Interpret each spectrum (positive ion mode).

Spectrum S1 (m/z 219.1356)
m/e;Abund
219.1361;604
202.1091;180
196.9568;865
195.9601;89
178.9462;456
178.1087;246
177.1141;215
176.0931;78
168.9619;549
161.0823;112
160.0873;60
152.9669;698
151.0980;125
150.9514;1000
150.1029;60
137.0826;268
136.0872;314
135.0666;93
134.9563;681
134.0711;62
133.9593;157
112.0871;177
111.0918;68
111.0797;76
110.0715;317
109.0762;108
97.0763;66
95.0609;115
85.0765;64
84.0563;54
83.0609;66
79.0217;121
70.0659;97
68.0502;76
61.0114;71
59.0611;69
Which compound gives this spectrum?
Best ion formula, uncertain: C10H15N6+. This scan alone may not settle the call. Much of the strong signal is not assigned to this ion. Retention 7.3 min.

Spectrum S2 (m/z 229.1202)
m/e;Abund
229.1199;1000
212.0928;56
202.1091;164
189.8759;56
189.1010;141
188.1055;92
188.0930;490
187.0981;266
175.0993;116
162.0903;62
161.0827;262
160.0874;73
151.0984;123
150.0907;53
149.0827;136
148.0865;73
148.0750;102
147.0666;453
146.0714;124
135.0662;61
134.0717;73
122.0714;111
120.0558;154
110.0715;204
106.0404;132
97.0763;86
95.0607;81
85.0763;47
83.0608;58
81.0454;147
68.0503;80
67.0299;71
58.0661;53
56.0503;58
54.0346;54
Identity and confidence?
Best ion formula, uncertain: C11H13N6+. Retention 7.3 min.
Assigned peaks: 54.0346 C3H4N+ | 56.0503 C3H6N+ | 58.0661 C3H8N+ | 67.0299 C3H3N2+ | 68.0503 C4H6N+ | 81.0454 C4H5N2+ | 83.0608 C4H7N2+ | 85.0763 C4H9N2+ | 95.0607 C5H7N2+ | 97.0763 C5H9N2+ | 106.0404 C5H4N3+ | 110.0715 C5H8N3+ | 120.0558 C6H6N3+ | 122.0714 C6H8N3+ | 134.0717 C7H8N3+ (loss of C4H5N3) | 135.0662 C6H7N4+ (loss of C5H6N2) | 146.0714 C8H8N3+ (loss of C3H5N3) | 147.0666 C7H7N4+ (loss of C4H6N2) | 148.0865 C8H10N3+ (loss of C3H3N3) | 149.0827 C7H9N4+ (loss of C4H4N2) | 151.0984 C7H11N4+ (loss of C4H2N2) | 160.0874 C9H10N3+ (loss of C2H3N3) | 161.0827 C8H9N4+ (loss of C3H4N2) | 175.0993 C9H11N4+ (loss of C2H2N2) | 187.0981 C10H11N4+ (loss of CH2N2) | 188.0930 C9H10N5+ (loss of C2H3N) | 202.1091 C10H12N5+ (loss of HCN) | 212.0928 C11H10N5+ (loss of NH3) | 229.1199 C11H13N6+ (precursor)

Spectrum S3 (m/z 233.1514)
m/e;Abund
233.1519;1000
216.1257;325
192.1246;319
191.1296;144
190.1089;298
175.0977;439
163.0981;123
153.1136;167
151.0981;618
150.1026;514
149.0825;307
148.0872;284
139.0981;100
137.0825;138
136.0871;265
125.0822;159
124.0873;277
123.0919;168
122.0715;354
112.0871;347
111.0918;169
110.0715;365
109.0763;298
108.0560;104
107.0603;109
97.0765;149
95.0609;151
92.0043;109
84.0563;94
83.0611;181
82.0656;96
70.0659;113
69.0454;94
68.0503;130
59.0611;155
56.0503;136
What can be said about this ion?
Best ion formula, uncertain: C11H17N6+. This ion alone may not settle the call. Retention 7.3 min.
Assigned peaks: 56.0503 C3H6N+ | 59.0611 C2H7N2+ | 68.0503 C4H6N+ | 69.0454 C3H5N2+ | 70.0659 C4H8N+ | 82.0656 C5H8N+ | 83.0611 C4H7N2+ | 84.0563 C3H6N3+ | 95.0609 C5H7N2+ | 97.0765 C5H9N2+ | 107.0603 C6H7N2+ | 108.0560 C5H6N3+ | 109.0763 C6H9N2+ | 110.0715 C5H8N3+ | 111.0918 C6H11N2+ | 112.0871 C5H10N3+ | 122.0715 C6H8N3+ | 123.0919 C7H11N2+ | 124.0873 C6H10N3+ | 125.0822 C5H9N4+ | 136.0871 C7H10N3+ (loss of C4H7N3) | 137.0825 C6H9N4+ (loss of C5H8N2) | 139.0981 C6H11N4+ (loss of C5H6N2) | 148.0872 C8H10N3+ (loss of C3H7N3) | 149.0825 C7H9N4+ (loss of C4H8N2) | 150.1026 C8H12N3+ (loss of C3H5N3) | 151.0981 C7H11N4+ (loss of C4H6N2) | 153.1136 C7H13N4+ (loss of C4H4N2) | 163.0981 C8H11N4+ (loss of C3H6N2) | 175.0977 C9H11N4+ (loss of C2H6N2) | 190.1089 C9H12N5+ (loss of C2H5N) | 191.1296 C10H15N4+ (loss of CH2N2) | 192.1246 C9H14N5+ (loss of C2H3N) | 216.1257 C11H14N5+ (loss of NH3) | 233.1519 C11H17N6+ (precursor)

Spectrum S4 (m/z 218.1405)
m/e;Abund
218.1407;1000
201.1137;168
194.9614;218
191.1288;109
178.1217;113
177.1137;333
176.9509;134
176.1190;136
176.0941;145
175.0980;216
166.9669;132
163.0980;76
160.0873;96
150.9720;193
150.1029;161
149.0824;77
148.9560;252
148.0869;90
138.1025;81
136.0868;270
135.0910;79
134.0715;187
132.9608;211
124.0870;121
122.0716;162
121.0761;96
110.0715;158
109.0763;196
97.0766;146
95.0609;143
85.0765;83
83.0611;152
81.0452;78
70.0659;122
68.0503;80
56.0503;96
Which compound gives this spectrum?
Best ion formula, uncertain: C11H16N5+. Retention 7.3 min.
Assigned peaks: 56.0503 C3H6N+ | 68.0503 C4H6N+ | 70.0659 C4H8N+ | 81.0452 C4H5N2+ | 83.0611 C4H7N2+ | 85.0765 C4H9N2+ | 95.0609 C5H7N2+ | 97.0766 C5H9N2+ | 109.0763 C6H9N2+ | 110.0715 C5H8N3+ | 121.0761 C7H9N2+ (loss of C4H7N3) | 122.0716 C6H8N3+ (loss of C5H8N2) | 124.0870 C6H10N3+ (loss of C5H6N2) | 134.0715 C7H8N3+ (loss of C4H8N2) | 135.0910 C8H11N2+ (loss of C3H5N3) | 136.0868 C7H10N3+ (loss of C4H6N2) | 138.1025 C7H12N3+ (loss of C4H4N2) | 148.0869 C8H10N3+ (loss of C3H6N2) | 149.0824 C7H9N4+ (loss of C4H7N) | 150.1029 C8H12N3+ (loss of C3H4N2) | 160.0873 C9H10N3+ (loss of C2H6N2) | 163.0980 C8H11N4+ (loss of C3H5N) | 175.0980 C9H11N4+ (loss of C2H5N) | 176.0941 C8H10N5+ (loss of C3H6) | 176.1190 C10H14N3+ (loss of CH2N2) | 191.1288 C10H15N4+ (loss of HCN) | 201.1137 C11H13N4+ (loss of NH3) | 218.1407 C11H16N5+ (precursor)

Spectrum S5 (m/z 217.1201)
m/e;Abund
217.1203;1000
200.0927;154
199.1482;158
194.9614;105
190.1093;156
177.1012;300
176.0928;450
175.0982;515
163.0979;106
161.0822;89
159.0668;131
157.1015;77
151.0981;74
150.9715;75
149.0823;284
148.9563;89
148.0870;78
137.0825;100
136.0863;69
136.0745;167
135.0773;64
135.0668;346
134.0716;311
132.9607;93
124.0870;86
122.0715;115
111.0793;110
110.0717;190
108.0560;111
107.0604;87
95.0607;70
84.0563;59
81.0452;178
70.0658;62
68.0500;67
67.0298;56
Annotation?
Best ion formula, uncertain: C10H13N6+. Retention 7.3 min.
Assigned peaks: 67.0298 C3H3N2+ | 68.0500 C4H6N+ | 70.0658 C4H8N+ | 81.0452 C4H5N2+ | 84.0563 C3H6N3+ | 95.0607 C5H7N2+ | 107.0604 C6H7N2+ | 108.0560 C5H6N3+ | 110.0717 C5H8N3+ | 122.0715 C6H8N3+ (loss of C4H5N3) | 124.0870 C6H10N3+ (loss of C4H3N3) | 134.0716 C7H8N3+ (loss of C3H5N3) | 135.0668 C6H7N4+ (loss of C4H6N2) | 136.0863 C7H10N3+ (loss of C3H3N3) | 137.0825 C6H9N4+ (loss of C4H4N2) | 148.0870 C8H10N3+ (loss of C2H3N3) | 149.0823 C7H9N4+ (loss of C3H4N2) | 151.0981 C7H11N4+ (loss of C3H2N2) | 159.0668 C8H7N4+ (loss of C2H6N2) | 161.0822 C8H9N4+ (loss of C2H4N2) | 163.0979 C8H11N4+ (loss of C2H2N2) | 175.0982 C9H11N4+ (loss of CH2N2) | 176.0928 C8H10N5+ (loss of C2H3N) | 190.1093 C9H12N5+ (loss of HCN) | 200.0927 C10H10N5+ (loss of NH3) | 217.1203 C10H13N6+ (precursor)

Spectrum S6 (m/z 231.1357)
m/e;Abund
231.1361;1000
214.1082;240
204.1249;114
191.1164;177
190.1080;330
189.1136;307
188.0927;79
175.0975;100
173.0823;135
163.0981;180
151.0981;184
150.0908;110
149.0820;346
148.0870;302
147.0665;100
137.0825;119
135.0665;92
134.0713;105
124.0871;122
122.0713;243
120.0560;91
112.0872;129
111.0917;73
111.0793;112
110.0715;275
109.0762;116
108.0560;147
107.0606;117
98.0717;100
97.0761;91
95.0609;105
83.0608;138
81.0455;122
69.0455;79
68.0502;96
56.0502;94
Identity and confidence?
Precursor loses NH3 to 214.1082, HCN to 204.1249. Tentative formulas, best first: C10H19N2O4+ 0.74; C11H15N6+ 0.24. The first would be C10H18N2O4 as [M+H]+. If C10H19N2O4+: fragment formulas: 214.1082 C10H16NO4+, 204.1249 C9H18NO4+, 190.1080 C8H16NO4+, 189.1136 C9H17O4+, 188.0927 C8H14NO4+, 175.0975 C8H15O4+, 173.0823 C8H13O4+, 163.0981 C7H15O4+, 151.0981 C6H15O4+, 150.0908 C9H12NO+, 149.0820 C6H13O4+, 147.0665 C6H11O4+, 137.0825 C5H13O4+, 135.0665 C5H11O4+, 111.0917 C6H11N2+, 111.0793 C7H11O+, 109.0762 C6H9N2+, 107.0606 C6H7N2+, 97.0761 C5H9N2+, 95.0609 C5H7N2+, 83.0608 C4H7N2+, 81.0455 C4H5N2+, 69.0455 C3H5N2+, 68.0502 C4H6N+, 56.0502 C3H6N+. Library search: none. Retention 7.3 min.

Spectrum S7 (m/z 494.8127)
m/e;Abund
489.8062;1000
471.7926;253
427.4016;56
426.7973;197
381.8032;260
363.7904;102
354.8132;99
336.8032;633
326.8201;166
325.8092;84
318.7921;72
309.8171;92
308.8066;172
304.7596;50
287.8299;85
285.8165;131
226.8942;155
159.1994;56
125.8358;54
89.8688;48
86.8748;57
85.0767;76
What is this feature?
Likely inorganic or metal-containing ion. Retention 7.3 min.

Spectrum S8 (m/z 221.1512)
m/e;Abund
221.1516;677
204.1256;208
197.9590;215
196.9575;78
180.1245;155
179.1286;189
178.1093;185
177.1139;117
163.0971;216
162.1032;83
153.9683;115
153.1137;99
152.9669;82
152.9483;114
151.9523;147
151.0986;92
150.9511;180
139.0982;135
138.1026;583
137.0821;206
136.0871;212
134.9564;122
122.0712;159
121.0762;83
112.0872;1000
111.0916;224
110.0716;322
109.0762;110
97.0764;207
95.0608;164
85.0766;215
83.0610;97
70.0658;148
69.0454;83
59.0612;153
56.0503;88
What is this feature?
Ion C10H17N6+, likely [M+H]+ of C10H16N6; structure open. Retention 7.3 min.
Assigned peaks: 56.0503 C3H6N+ | 59.0612 C2H7N2+ | 69.0454 C3H5N2+ | 70.0658 C4H8N+ | 83.0610 C4H7N2+ | 85.0766 C4H9N2+ | 95.0608 C5H7N2+ | 97.0764 C5H9N2+ | 109.0762 C6H9N2+ | 110.0716 C5H8N3+ | 111.0916 C6H11N2+ | 112.0872 C5H10N3+ | 121.0762 C7H9N2+ | 122.0712 C6H8N3+ (loss of C4H9N3) | 136.0871 C7H10N3+ (loss of C3H7N3) | 137.0821 C6H9N4+ (loss of C4H8N2) | 138.1026 C7H12N3+ (loss of C3H5N3) | 139.0982 C6H11N4+ (loss of C4H6N2) | 151.0986 C7H11N4+ (loss of C3H6N2) | 153.1137 C7H13N4+ (loss of C3H4N2) | 162.1032 C9H12N3+ (loss of CH5N3) | 163.0971 C8H11N4+ (loss of C2H6N2) | 178.1093 C8H12N5+ (loss of C2H5N) | 179.1286 C9H15N4+ (loss of CH2N2) | 180.1245 C8H14N5+ (loss of C2H3N) | 204.1256 C10H14N5+ (loss of NH3) | 221.1516 C10H17N6+ (precursor)

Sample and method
Mass spectrometer: LTQ Orbitrap
Preparation in this study: Pure compounds analysed on an LTQ Orbitrap in positive ionisation mode.
Run type: standard
Material: pure plant-derived natural compound
Method: LTQ Orbitrap, positive mode
Title: MSMS-Chooser-[PF021361-STds]
